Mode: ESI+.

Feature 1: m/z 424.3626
85.1011 [1745] <C6H13+>, 89.0595 [9999], 97.1010 [404] <C7H13+>, 133.0856 [5678], 151.0962 [441] <C6H15O4+>, 177.1117 [1163], 239.1483 [2149] <C10H23O6+>, 257.2468 [548], 407.3357 [2712] <C22H47O6+ loss of NH3>
Identity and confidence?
[M+NH4]+ of C22H46O6; probably Laureth-5, CCCCCCCCCCCCOCCOCCOCCOCCOCCO or a near isomer. Estimated probability 0.82. Elutes at 10.9 min.
Structure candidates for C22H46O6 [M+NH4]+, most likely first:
- 0.82 Laureth-5, CCCCCCCCCCCCOCCOCCOCCOCCOCCO
- 0.18 none of these

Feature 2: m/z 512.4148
85.1011 [1731] <C6H13+>, 87.0439 [363], 89.0596 [9999] <C4H9O2+>, 97.1011 [491] <C7H13+>, 111.1166 [372], 117.0907 [565] <C6H13O2+>, 133.0856 [5566], 177.1118 [1844] <C8H17O4+>, 257.2470 [740] <C16H33O2+>, 301.2726 [523], 327.2002 [846] <C14H31O8+>, 495.3879 [1460] <C26H55O8+ loss of NH3>
Best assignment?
[M+NH4]+ of C26H54O8; probably Dodecylheptaglycol, CCCCCCCCCCCCOCCOCCOCCOCCOCCOCCOCCO or a near isomer. Estimated probability 0.70. Elutes at 10.8 min.
Structure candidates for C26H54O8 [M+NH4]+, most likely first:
- 0.70 Dodecylheptaglycol, CCCCCCCCCCCCOCCOCCOCCOCCOCCOCCOCCO
- 0.30 none of these

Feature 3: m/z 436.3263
81.0699 [965] <C6H9+>, 83.0490 [306], 85.0646 [573] <C5H9O+>, 85.1012 [541] <C6H13+>, 89.0596 [604] <C4H9O2+>, 91.0541 [314], 93.0698 [697] <C7H9+>, 95.0852 [1067] <C7H11+>, 97.1010 [309], 99.0438 [304], 105.0697 [569] <C8H9+>, 107.0853 [1209] <C8H11+>, 109.0645 [609] <C7H9O+>, 109.1010 [1231] <C8H13+>, 119.0853 [1201] <C9H11+>, 121.1010 [657], 123.1167 [712] <C9H15+>, 133.1009 [906], 135.0802 [829] <C9H11O+>, 135.1166 [633] <C10H15+>, 145.0495 [506] <C6H9O4+>, 145.1009 [545], 157.1017 [349], 157.1220 [9999] <C9H17O2+>, 173.1318 [301], 185.1321 [547] <C14H17+>, 401.3069 [404], 418.2845 [628]
What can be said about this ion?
Likely formula C22H42O7 ([M+NH4]+, ion C22H46NO7+). Estimated probability 0.83. Elutes at 10.9 min.
Structure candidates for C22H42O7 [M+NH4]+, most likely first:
- 0.16 CCCCCCC(=O)OCCOCCOCCOCCOC(=O)CCCCCC
- 0.84 none of these

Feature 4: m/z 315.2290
81.0700 [1721] <C6H9+>, 83.0855 [1088] <C6H11+>, 85.0646 [1143] <C5H9O+>, 93.0696 [923] <C7H9+>, 95.0488 [814] <C6H7O+>, 95.0854 [1910] <C7H11+>, 105.0698 [1406] <C8H9+>, 107.0851 [2563] <C8H11+>, 109.0645 [989] <C7H9O+>, 109.1009 [1699] <C8H13+>, 119.0853 [2143] <C9H11+>, 121.1010 [1110], 123.1166 [1011] <C9H15+>, 133.1009 [1490], 135.0802 [1269] <C9H11O+>, 143.0853 [860] <C11H11+>, 145.1010 [1819], 147.1167 [1180] <C11H15+>, 157.1013 [884] <C12H13+>, 159.1167 [1593] <C12H15+>, 161.0957 [1011] <C11H13O+>, 171.1164 [1066] <C13H15+>, 173.1325 [950] <C13H17+>, 183.1166 [784], 185.1324 [1081], 187.1115 [887], 191.1429 [1044] <C13H19O+>, 199.1476 [944], 201.1271 [1020], 209.1321 [790], 255.2103 [1080] <C19H27+ loss of H5NaO2>, 265.1947 [1334], 283.2047 [2844], 297.1843 [2159], 297.2210 [1494], 315.2299 [9999] <C19H32NaO2+ precursor>
What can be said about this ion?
Best ion formula, uncertain: C19H32NaO2+. This scan alone may not settle the call. Estimated probability 0.80. Elutes at 10.8 min.

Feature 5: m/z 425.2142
81.0699 [3527] <C6H9+>, 83.0854 [1052] <C6H11+>, 85.1011 [1240] <C6H13+>, 89.0595 [1606] <C4H9O2+>, 93.0697 [2046] <C7H9+>, 95.0854 [3364] <C7H11+>, 105.0695 [2027] <C8H9+>, 107.0853 [2558] <C8H11+>, 109.0647 [1338] <C7H9O+>, 109.1009 [3532] <C8H13+>, 119.0854 [2081] <C9H11+>, 121.1007 [2583], 123.0801 [1070] <C8H11O+>, 123.1166 [2361] <C9H15+>, 131.0851 [1269] <C10H11+>, 133.1011 [2345], 135.1165 [1454] <C10H15+>, 137.0957 [1043] <C9H13O+>, 143.0848 [1181] <C11H11+>, 145.1010 [2668], 147.1163 [1846] <C11H15+>, 149.0957 [1105] <C10H13O+>, 149.1321 [1164] <C11H17+>, 157.1008 [1909] <C12H13+>, 159.1162 [1925] <C12H15+>, 161.1322 [1092] <C12H17+>, 171.1168 [1072] <C13H15+>, 173.0964 [1311] <C12H13O+>, 173.1324 [1205] <C13H17+>, 175.1113 [1103] <C12H15O+>, 183.1163 [1118] <C14H15+>, 197.1317 [1084] <C15H17+>, 365.1930 [2407] <C18H30NaO6+ loss of C2H4O2>, 393.2589 [2566], 407.2983 [2364], 425.2141 [9999] <C20H34NaO8+ precursor>
Which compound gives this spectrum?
Best ion formula, uncertain: C20H34NaO8+. This scan alone may not settle the call. Estimated probability 0.80. Elutes at 10.8 min.

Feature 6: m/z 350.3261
85.1011 [3349] <C6H13+>, 89.0596 [7480], 99.1167 [350], 107.0700 [440] <C4H11O3+>, 133.0856 [2364], 151.0963 [9999] <C6H15O4+>, 273.2199 [330], 309.2249 [335], 333.3000 [2218] <C19H41O4+ loss of NH3>
Identity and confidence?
[M+NH4]+ of C19H40O4; a weak lead is 2-[2-(2-tridecoxyethoxy)ethoxy]ethanol, CCCCCCCCCCCCCOCCOCCOCCO or something close to it. Class: Organooxygen compounds. Estimated probability 0.57. Elutes at 10.9 min.
Structure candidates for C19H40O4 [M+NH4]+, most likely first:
- 0.57 2-[2-(2-tridecoxyethoxy)ethoxy]ethanol, CCCCCCCCCCCCCOCCOCCOCCO
- 0.43 none of these

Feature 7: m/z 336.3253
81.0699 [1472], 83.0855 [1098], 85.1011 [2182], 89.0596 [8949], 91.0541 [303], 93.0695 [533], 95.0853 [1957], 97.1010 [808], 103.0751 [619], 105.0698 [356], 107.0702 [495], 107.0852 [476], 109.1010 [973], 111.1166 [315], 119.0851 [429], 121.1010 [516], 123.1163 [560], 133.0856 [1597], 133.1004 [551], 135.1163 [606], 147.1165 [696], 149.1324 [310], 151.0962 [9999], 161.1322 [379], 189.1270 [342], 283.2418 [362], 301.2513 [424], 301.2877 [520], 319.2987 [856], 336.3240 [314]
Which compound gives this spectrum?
Best ion formula, uncertain: C22H42NO+. This scan alone may not settle the call. Some main peaks are unassigned, so the spectrum may be mixed. Elutes at 10.9 min.

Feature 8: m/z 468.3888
85.1011 [1719] <C6H13+>, 89.0595 [9999], 97.1009 [419] <C7H13+>, 117.0906 [403] <C6H13O2+>, 133.0856 [5375], 177.1117 [1695], 257.2469 [873] <C16H33O2+>, 283.1740 [1579] <C12H27O7+>, 301.2724 [370], 451.3618 [2275] <C24H51O7+ loss of NH3>
What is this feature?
Likely formula C24H50O7 ([M+NH4]+, ion C24H54NO7+). Estimated probability 0.82. Elutes at 10.9 min.
Structure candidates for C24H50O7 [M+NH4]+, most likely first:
- 0.38 Hexaethylene glycol monododecyl ether, CCCCCCCCCCCCOCCOCCOCCOCCOCCOCCO
- 0.05 CCCCCCCCCCC(C)OCCOCCOCCOCCOCCOCCO (in silico)
- 0.57 none of these
